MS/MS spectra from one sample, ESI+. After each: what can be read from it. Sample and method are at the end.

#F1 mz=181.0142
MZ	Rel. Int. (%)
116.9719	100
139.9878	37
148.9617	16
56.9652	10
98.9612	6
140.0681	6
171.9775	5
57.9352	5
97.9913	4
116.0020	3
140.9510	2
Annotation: Likely inorganic or metal-containing ion. Estimated probability 0.80. Retention 4.9 min.

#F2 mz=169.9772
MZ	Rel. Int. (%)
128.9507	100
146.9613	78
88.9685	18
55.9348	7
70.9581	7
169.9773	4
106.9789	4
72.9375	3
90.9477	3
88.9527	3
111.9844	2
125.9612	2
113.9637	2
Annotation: Likely inorganic or metal-containing ion. Estimated probability 0.80. Retention 4.9 min.

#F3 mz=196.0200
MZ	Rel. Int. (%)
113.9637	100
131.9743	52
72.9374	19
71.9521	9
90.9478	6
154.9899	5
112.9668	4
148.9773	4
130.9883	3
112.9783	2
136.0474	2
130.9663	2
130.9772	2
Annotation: Likely inorganic or metal-containing ion. Estimated probability 0.80. Retention 5.2 min.

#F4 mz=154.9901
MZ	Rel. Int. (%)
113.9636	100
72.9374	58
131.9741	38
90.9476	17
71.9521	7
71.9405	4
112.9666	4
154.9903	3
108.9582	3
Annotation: Likely inorganic or metal-containing ion. Estimated probability 0.80. Retention 5.0 min.

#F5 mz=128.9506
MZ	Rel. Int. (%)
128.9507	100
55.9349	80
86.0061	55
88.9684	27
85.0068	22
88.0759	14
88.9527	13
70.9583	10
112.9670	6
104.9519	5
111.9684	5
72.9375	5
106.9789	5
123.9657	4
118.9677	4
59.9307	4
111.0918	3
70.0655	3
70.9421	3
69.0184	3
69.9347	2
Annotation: Likely inorganic or metal-containing ion. Estimated probability 0.80. Retention 5.3 min.

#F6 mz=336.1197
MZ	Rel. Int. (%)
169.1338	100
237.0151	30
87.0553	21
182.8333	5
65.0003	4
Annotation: Best ion formula, uncertain: C16H22N3OS2+. Estimated probability 0.68. Retention 5.3 min.
Structure candidates for C16H21N3OS2 [M+H]+, most likely first: CCCC(=O)N1CCN(Cc2nc(-c3cccs3)cs2)CC1: 27%; CC1CCCCN1CCNC(=O)c1cnc(-c2ccsc2)s1: 4%; something else: 69%

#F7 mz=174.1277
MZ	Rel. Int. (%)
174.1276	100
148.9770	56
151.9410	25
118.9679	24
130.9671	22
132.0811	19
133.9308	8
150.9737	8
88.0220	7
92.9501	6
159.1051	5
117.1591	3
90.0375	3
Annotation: Likely inorganic or metal-containing ion. Estimated probability 0.80. Retention 5.4 min.

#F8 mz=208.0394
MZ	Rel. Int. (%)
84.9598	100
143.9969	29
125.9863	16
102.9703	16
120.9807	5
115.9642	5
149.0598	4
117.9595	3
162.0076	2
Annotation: Likely calcium adduct ion: CaC7H10N3O2+. Estimated probability 0.80. Retention 5.1 min.

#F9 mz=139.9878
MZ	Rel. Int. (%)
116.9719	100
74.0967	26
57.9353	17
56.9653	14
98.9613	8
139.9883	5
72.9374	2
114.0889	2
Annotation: Likely inorganic or metal-containing ion. This scan alone may not settle the call. Estimated probability 0.78. Retention 5.4 min.

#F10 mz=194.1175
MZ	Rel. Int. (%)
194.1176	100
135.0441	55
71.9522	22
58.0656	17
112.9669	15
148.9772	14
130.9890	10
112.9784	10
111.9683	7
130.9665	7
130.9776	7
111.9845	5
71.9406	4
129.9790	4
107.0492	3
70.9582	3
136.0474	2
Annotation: Neutral losses: C3H9N to 135.0441. Assigned ions: 135.0441 C8H7O2+, 107.0492 C7H7O+, 58.0656 C3H8N+. Ion C11H16NO2+, likely [M]+ of C11H16NO2; structure open. Retention 5.1 min.

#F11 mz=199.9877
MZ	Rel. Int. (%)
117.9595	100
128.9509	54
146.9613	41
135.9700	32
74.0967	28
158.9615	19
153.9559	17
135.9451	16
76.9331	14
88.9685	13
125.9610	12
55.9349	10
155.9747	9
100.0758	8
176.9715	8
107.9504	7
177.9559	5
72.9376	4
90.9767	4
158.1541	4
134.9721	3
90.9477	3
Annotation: Likely inorganic or metal-containing ion. Estimated probability 0.80. Retention 5.2 min.

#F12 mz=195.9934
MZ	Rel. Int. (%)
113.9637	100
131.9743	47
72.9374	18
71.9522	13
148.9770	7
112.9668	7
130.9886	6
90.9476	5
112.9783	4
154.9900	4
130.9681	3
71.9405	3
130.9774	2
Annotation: Likely inorganic or metal-containing ion. Estimated probability 0.80. Retention 5.2 min.

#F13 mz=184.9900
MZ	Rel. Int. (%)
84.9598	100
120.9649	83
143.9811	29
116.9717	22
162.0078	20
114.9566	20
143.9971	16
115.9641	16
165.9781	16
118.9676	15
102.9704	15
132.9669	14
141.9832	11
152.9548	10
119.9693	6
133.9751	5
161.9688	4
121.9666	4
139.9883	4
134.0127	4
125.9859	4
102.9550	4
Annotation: Likely inorganic or metal-containing ion. Estimated probability 0.80. Retention 5.0 min.

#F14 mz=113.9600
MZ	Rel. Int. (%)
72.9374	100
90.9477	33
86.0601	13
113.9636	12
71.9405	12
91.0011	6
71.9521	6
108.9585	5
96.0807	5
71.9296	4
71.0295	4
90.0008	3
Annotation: Likely inorganic or metal-containing ion. This scan alone may not settle the call. Estimated probability 0.78. Retention 5.2 min.

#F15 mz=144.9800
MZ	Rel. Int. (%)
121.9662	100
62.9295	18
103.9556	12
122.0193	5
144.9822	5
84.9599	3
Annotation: Likely inorganic or metal-containing ion. Estimated probability 0.80. Retention 5.3 min.

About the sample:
Instrument: Q Exactive
Run type: blank
Dataset: ONR Primary - Rat - fecal
Tags: ONR, Stool, metabolomics, sleep, GNPS
